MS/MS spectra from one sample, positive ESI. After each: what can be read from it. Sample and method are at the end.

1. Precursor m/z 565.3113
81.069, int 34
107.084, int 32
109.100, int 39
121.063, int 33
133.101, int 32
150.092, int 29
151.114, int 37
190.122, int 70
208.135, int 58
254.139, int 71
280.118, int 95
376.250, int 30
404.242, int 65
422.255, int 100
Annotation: By mass alone: 150.092 C9H12NO+, 133.101 C10H13+, 109.100 C8H13+, 107.084 C8H11+, 81.069 C6H9+. Formula: undetermined. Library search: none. Elutes at 10.0 min.

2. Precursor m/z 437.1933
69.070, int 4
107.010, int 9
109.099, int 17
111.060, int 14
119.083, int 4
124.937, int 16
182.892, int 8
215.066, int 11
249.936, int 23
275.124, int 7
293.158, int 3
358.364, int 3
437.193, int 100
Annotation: Best ion formula, uncertain: C24H30NaO6+. Elutes at 10.0 min.

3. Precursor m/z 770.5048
572.430, int 9 = C35H58NO5+
590.442, int 33 = C35H60NO6+
608.453, int 100 = C35H62NO7+
770.505, int 38 = C41H72NO12+ (precursor)
Annotation: [M+H]+ of C41H71NO12; a weak lead is CC(CCCCCCCC=CCC(O)CCCC(O)CCCCCCCOC1OC(CO)C(O)C(O)C1O)CC(C)C(O)=C1C(=O)C2CC(O)CN2C1=O or something close to it. A better scan would help confirm this. Elutes at 10.0 min.
Possible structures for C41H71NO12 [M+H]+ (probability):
- Burnettramic acid A, CC(CCCCCCCCCC=CCC(O)CCCC(O)CCCCCOC1OC(CO)C(O)C(O)C1O)CC(C)C(O)=C1C(=O)C2CC(O)CN2C1=O, p=0.14
- CC(CCCCCCCC=CCC(O)CCCC(O)CCCCCCCOC1OC(CO)C(O)C(O)C1O)CC(C)C(O)=C1C(=O)C2CC(O)CN2C1=O, p=0.09
- CC(CCCCCCCCC=CCC(O)CCCC(O)CCCCCCCOC1OC(CO)C(O)C(O)C1O)C(C)C(O)=C1C(=O)C2CC(O)CN2C1=O, p=0.03
- something else, p=0.74

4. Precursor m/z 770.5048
156.065, int 9 = C7H10NO3+
554.420, int 7
572.432, int 52 = C35H58NO5+
590.442, int 100 = C35H60NO6+
608.452, int 31 = C35H62NO7+
Annotation: [M+H]+ of C41H71NO12; a weak lead is CC(CCCCCCCC=CCC(O)CCCC(O)CCCCCCCOC1OC(CO)C(O)C(O)C1O)CC(C)C(O)=C1C(=O)C2CC(O)CN2C1=O or something close to it. A better scan would help confirm this. Elutes at 10.0 min.
Possible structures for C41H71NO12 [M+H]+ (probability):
- Burnettramic acid A, CC(CCCCCCCCCC=CCC(O)CCCC(O)CCCCCOC1OC(CO)C(O)C(O)C1O)CC(C)C(O)=C1C(=O)C2CC(O)CN2C1=O, p=0.14
- CC(CCCCCCCC=CCC(O)CCCC(O)CCCCCCCOC1OC(CO)C(O)C(O)C1O)CC(C)C(O)=C1C(=O)C2CC(O)CN2C1=O, p=0.09
- CC(CCCCCCCCC=CCC(O)CCCC(O)CCCCCCCOC1OC(CO)C(O)C(O)C1O)C(C)C(O)=C1C(=O)C2CC(O)CN2C1=O, p=0.03
- something else, p=0.74

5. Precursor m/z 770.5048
81.070, int 9 = C6H9+
95.085, int 8 = C7H11+
109.101, int 6 = C8H13+
121.101, int 7 = C9H13+
135.116, int 4 = C10H15+
156.065, int 100 = C7H10NO3+
182.044, int 10 = C8H8NO4+
212.091, int 7 = C10H14NO4+
248.128, int 4 = C14H18NO3+
554.420, int 17
572.431, int 23 = C35H58NO5+
Annotation: [M+H]+ of C41H71NO12; a weak lead is CC(CCCCCCCC=CCC(O)CCCC(O)CCCCCCCOC1OC(CO)C(O)C(O)C1O)CC(C)C(O)=C1C(=O)C2CC(O)CN2C1=O or something close to it. Elutes at 10.0 min.
Possible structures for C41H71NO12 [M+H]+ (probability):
- Burnettramic acid A, CC(CCCCCCCCCC=CCC(O)CCCC(O)CCCCCOC1OC(CO)C(O)C(O)C1O)CC(C)C(O)=C1C(=O)C2CC(O)CN2C1=O, p=0.19
- CC(CCCCCCCC=CCC(O)CCCC(O)CCCCCCCOC1OC(CO)C(O)C(O)C1O)CC(C)C(O)=C1C(=O)C2CC(O)CN2C1=O, p=0.12
- CC(CCCCCCCCC=CCC(O)CCCC(O)CCCCCCCOC1OC(CO)C(O)C(O)C1O)C(C)C(O)=C1C(=O)C2CC(O)CN2C1=O, p=0.04
- something else, p=0.65

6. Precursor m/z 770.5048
572.432, int 8 = C35H58NO5+
590.443, int 34 = C35H60NO6+
608.453, int 100 = C35H62NO7+
770.507, int 38 = C41H72NO12+ (precursor)
Annotation: [M+H]+ of C41H71NO12; a weak lead is CC(CCCCCCCC=CCC(O)CCCC(O)CCCCCCCOC1OC(CO)C(O)C(O)C1O)CC(C)C(O)=C1C(=O)C2CC(O)CN2C1=O or something close to it. A better scan would help confirm this. Elutes at 10.0 min.
Possible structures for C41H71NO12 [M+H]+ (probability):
- Burnettramic acid A, CC(CCCCCCCCCC=CCC(O)CCCC(O)CCCCCOC1OC(CO)C(O)C(O)C1O)CC(C)C(O)=C1C(=O)C2CC(O)CN2C1=O, p=0.14
- CC(CCCCCCCC=CCC(O)CCCC(O)CCCCCCCOC1OC(CO)C(O)C(O)C1O)CC(C)C(O)=C1C(=O)C2CC(O)CN2C1=O, p=0.09
- CC(CCCCCCCCC=CCC(O)CCCC(O)CCCCCCCOC1OC(CO)C(O)C(O)C1O)C(C)C(O)=C1C(=O)C2CC(O)CN2C1=O, p=0.03
- something else, p=0.74

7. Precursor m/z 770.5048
156.066, int 9 = C7H10NO3+
554.421, int 9
572.432, int 53 = C35H58NO5+
590.443, int 100 = C35H60NO6+
608.453, int 31 = C35H62NO7+
Annotation: [M+H]+ of C41H71NO12; a weak lead is CC(CCCCCCCC=CCC(O)CCCC(O)CCCCCCCOC1OC(CO)C(O)C(O)C1O)CC(C)C(O)=C1C(=O)C2CC(O)CN2C1=O or something close to it. A better scan would help confirm this. Elutes at 10.0 min.
Possible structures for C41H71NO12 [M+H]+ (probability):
- Burnettramic acid A, CC(CCCCCCCCCC=CCC(O)CCCC(O)CCCCCOC1OC(CO)C(O)C(O)C1O)CC(C)C(O)=C1C(=O)C2CC(O)CN2C1=O, p=0.14
- CC(CCCCCCCC=CCC(O)CCCC(O)CCCCCCCOC1OC(CO)C(O)C(O)C1O)CC(C)C(O)=C1C(=O)C2CC(O)CN2C1=O, p=0.09
- CC(CCCCCCCCC=CCC(O)CCCC(O)CCCCCCCOC1OC(CO)C(O)C(O)C1O)C(C)C(O)=C1C(=O)C2CC(O)CN2C1=O, p=0.03
- something else, p=0.74

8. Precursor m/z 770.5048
81.070, int 11 = C6H9+
95.085, int 11 = C7H11+
109.101, int 7 = C8H13+
121.101, int 5 = C9H13+
135.116, int 5 = C10H15+
156.066, int 100 = C7H10NO3+
163.148, int 5 = C12H19+
182.045, int 11 = C8H8NO4+
212.092, int 7 = C10H14NO4+
458.327, int 4 = C28H44NO4+
554.421, int 17
572.432, int 27 = C35H58NO5+
Annotation: [M+H]+ of C41H71NO12; a weak lead is CC(CCCCCCCC=CCC(O)CCCC(O)CCCCCCCOC1OC(CO)C(O)C(O)C1O)CC(C)C(O)=C1C(=O)C2CC(O)CN2C1=O or something close to it. Elutes at 10.1 min.
Possible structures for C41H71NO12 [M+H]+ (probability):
- Burnettramic acid A, CC(CCCCCCCCCC=CCC(O)CCCC(O)CCCCCOC1OC(CO)C(O)C(O)C1O)CC(C)C(O)=C1C(=O)C2CC(O)CN2C1=O, p=0.19
- CC(CCCCCCCC=CCC(O)CCCC(O)CCCCCCCOC1OC(CO)C(O)C(O)C1O)CC(C)C(O)=C1C(=O)C2CC(O)CN2C1=O, p=0.12
- CC(CCCCCCCCC=CCC(O)CCCC(O)CCCCCCCOC1OC(CO)C(O)C(O)C1O)C(C)C(O)=C1C(=O)C2CC(O)CN2C1=O, p=0.04
- something else, p=0.65

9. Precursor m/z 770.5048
67.054, int 4 = C5H7+
81.070, int 10 = C6H9+
95.085, int 13 = C7H11+
109.101, int 7 = C8H13+
121.101, int 4 = C9H13+
135.116, int 5 = C10H15+
156.066, int 100 = C7H10NO3+
163.148, int 6 = C12H19+
182.045, int 11 = C8H8NO4+
212.093, int 9
458.327, int 4 = C28H44NO4+
554.421, int 15
572.432, int 25 = C35H58NO5+
Annotation: [M+H]+ of C41H71NO12; a weak lead is CC(CCCCCCCC=CCC(O)CCCC(O)CCCCCCCOC1OC(CO)C(O)C(O)C1O)CC(C)C(O)=C1C(=O)C2CC(O)CN2C1=O or something close to it. Elutes at 10.1 min.
Possible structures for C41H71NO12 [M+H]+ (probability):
- Burnettramic acid A, CC(CCCCCCCCCC=CCC(O)CCCC(O)CCCCCOC1OC(CO)C(O)C(O)C1O)CC(C)C(O)=C1C(=O)C2CC(O)CN2C1=O, p=0.19
- CC(CCCCCCCC=CCC(O)CCCC(O)CCCCCCCOC1OC(CO)C(O)C(O)C1O)CC(C)C(O)=C1C(=O)C2CC(O)CN2C1=O, p=0.12
- CC(CCCCCCCCC=CCC(O)CCCC(O)CCCCCCCOC1OC(CO)C(O)C(O)C1O)C(C)C(O)=C1C(=O)C2CC(O)CN2C1=O, p=0.04
- something else, p=0.65

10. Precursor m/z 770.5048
572.431, int 9 = C35H58NO5+
590.442, int 35 = C35H60NO6+
608.452, int 100 = C35H62NO7+
770.504, int 40 = C41H72NO12+ (precursor)
Annotation: [M+H]+ of C41H71NO12; a weak lead is CC(CCCCCCCC=CCC(O)CCCC(O)CCCCCCCOC1OC(CO)C(O)C(O)C1O)CC(C)C(O)=C1C(=O)C2CC(O)CN2C1=O or something close to it. A better scan would help confirm this. Elutes at 10.1 min.
Possible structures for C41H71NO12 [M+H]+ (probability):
- Burnettramic acid A, CC(CCCCCCCCCC=CCC(O)CCCC(O)CCCCCOC1OC(CO)C(O)C(O)C1O)CC(C)C(O)=C1C(=O)C2CC(O)CN2C1=O, p=0.14
- CC(CCCCCCCC=CCC(O)CCCC(O)CCCCCCCOC1OC(CO)C(O)C(O)C1O)CC(C)C(O)=C1C(=O)C2CC(O)CN2C1=O, p=0.09
- CC(CCCCCCCCC=CCC(O)CCCC(O)CCCCCCCOC1OC(CO)C(O)C(O)C1O)C(C)C(O)=C1C(=O)C2CC(O)CN2C1=O, p=0.03
- something else, p=0.74

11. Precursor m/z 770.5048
67.054, int 5 = C5H7+
81.070, int 9 = C6H9+
95.086, int 9 = C7H11+
109.101, int 7 = C8H13+
121.101, int 6 = C9H13+
156.066, int 100 = C7H10NO3+
182.044, int 11 = C8H8NO4+
212.092, int 7 = C10H14NO4+
554.420, int 14
572.431, int 21 = C35H58NO5+
Annotation: [M+H]+ of C41H71NO12; a weak lead is CC(CCCCCCCC=CCC(O)CCCC(O)CCCCCCCOC1OC(CO)C(O)C(O)C1O)CC(C)C(O)=C1C(=O)C2CC(O)CN2C1=O or something close to it. Elutes at 10.1 min.
Possible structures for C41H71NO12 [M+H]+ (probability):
- Burnettramic acid A, CC(CCCCCCCCCC=CCC(O)CCCC(O)CCCCCOC1OC(CO)C(O)C(O)C1O)CC(C)C(O)=C1C(=O)C2CC(O)CN2C1=O, p=0.19
- CC(CCCCCCCC=CCC(O)CCCC(O)CCCCCCCOC1OC(CO)C(O)C(O)C1O)CC(C)C(O)=C1C(=O)C2CC(O)CN2C1=O, p=0.12
- CC(CCCCCCCCC=CCC(O)CCCC(O)CCCCCCCOC1OC(CO)C(O)C(O)C1O)C(C)C(O)=C1C(=O)C2CC(O)CN2C1=O, p=0.04
- something else, p=0.65

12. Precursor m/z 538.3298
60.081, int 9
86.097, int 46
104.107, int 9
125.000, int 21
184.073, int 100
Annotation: By mass alone: 104.107 C5H14NO+, 86.097 C5H12N+, 60.081 C3H10N+. Formula candidates: C29H49NO6P+, score 0.34. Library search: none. Elutes at 10.1 min.

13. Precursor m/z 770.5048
572.431, int 7 = C35H58NO5+
590.442, int 39 = C35H60NO6+
608.453, int 100 = C35H62NO7+
770.506, int 39 = C41H72NO12+ (precursor)
Annotation: [M+H]+ of C41H71NO12; a weak lead is CC(CCCCCCCC=CCC(O)CCCC(O)CCCCCCCOC1OC(CO)C(O)C(O)C1O)CC(C)C(O)=C1C(=O)C2CC(O)CN2C1=O or something close to it. A better scan would help confirm this. Elutes at 10.1 min.
Possible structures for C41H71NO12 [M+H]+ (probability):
- Burnettramic acid A, CC(CCCCCCCCCC=CCC(O)CCCC(O)CCCCCOC1OC(CO)C(O)C(O)C1O)CC(C)C(O)=C1C(=O)C2CC(O)CN2C1=O, p=0.14
- CC(CCCCCCCC=CCC(O)CCCC(O)CCCCCCCOC1OC(CO)C(O)C(O)C1O)CC(C)C(O)=C1C(=O)C2CC(O)CN2C1=O, p=0.09
- CC(CCCCCCCCC=CCC(O)CCCC(O)CCCCCCCOC1OC(CO)C(O)C(O)C1O)C(C)C(O)=C1C(=O)C2CC(O)CN2C1=O, p=0.03
- something else, p=0.74

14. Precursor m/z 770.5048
156.066, int 11 = C7H10NO3+
554.420, int 8
572.431, int 58 = C35H58NO5+
590.442, int 100 = C35H60NO6+
608.452, int 31 = C35H62NO7+
Annotation: [M+H]+ of C41H71NO12; a weak lead is CC(CCCCCCCC=CCC(O)CCCC(O)CCCCCCCOC1OC(CO)C(O)C(O)C1O)CC(C)C(O)=C1C(=O)C2CC(O)CN2C1=O or something close to it. A better scan would help confirm this. Elutes at 10.1 min.
Possible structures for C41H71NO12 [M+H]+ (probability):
- Burnettramic acid A, CC(CCCCCCCCCC=CCC(O)CCCC(O)CCCCCOC1OC(CO)C(O)C(O)C1O)CC(C)C(O)=C1C(=O)C2CC(O)CN2C1=O, p=0.14
- CC(CCCCCCCC=CCC(O)CCCC(O)CCCCCCCOC1OC(CO)C(O)C(O)C1O)CC(C)C(O)=C1C(=O)C2CC(O)CN2C1=O, p=0.09
- CC(CCCCCCCCC=CCC(O)CCCC(O)CCCCCCCOC1OC(CO)C(O)C(O)C1O)C(C)C(O)=C1C(=O)C2CC(O)CN2C1=O, p=0.03
- something else, p=0.74

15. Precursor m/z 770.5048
67.054, int 4 = C5H7+
81.070, int 13 = C6H9+
95.085, int 10 = C7H11+
109.101, int 7 = C8H13+
121.100, int 4 = C9H13+
135.116, int 7 = C10H15+
156.066, int 100 = C7H10NO3+
182.044, int 12 = C8H8NO4+
554.420, int 18
572.430, int 22 = C35H58NO5+
Annotation: [M+H]+ of C41H71NO12; a weak lead is CC(CCCCCCCC=CCC(O)CCCC(O)CCCCCCCOC1OC(CO)C(O)C(O)C1O)CC(C)C(O)=C1C(=O)C2CC(O)CN2C1=O or something close to it. Elutes at 10.1 min.
Possible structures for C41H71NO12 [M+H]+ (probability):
- Burnettramic acid A, CC(CCCCCCCCCC=CCC(O)CCCC(O)CCCCCOC1OC(CO)C(O)C(O)C1O)CC(C)C(O)=C1C(=O)C2CC(O)CN2C1=O, p=0.19
- CC(CCCCCCCC=CCC(O)CCCC(O)CCCCCCCOC1OC(CO)C(O)C(O)C1O)CC(C)C(O)=C1C(=O)C2CC(O)CN2C1=O, p=0.12
- CC(CCCCCCCCC=CCC(O)CCCC(O)CCCCCCCOC1OC(CO)C(O)C(O)C1O)C(C)C(O)=C1C(=O)C2CC(O)CN2C1=O, p=0.04
- something else, p=0.65

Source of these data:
Species: Aspergillus section Flavi
Instrument: Agilent Quadrupole Time-of-Flight LC/MS
Time: 7 days
Material: agar culture plugs
Extract: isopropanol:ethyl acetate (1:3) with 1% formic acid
Medium: Czapek yeast agar (CYA)
Study: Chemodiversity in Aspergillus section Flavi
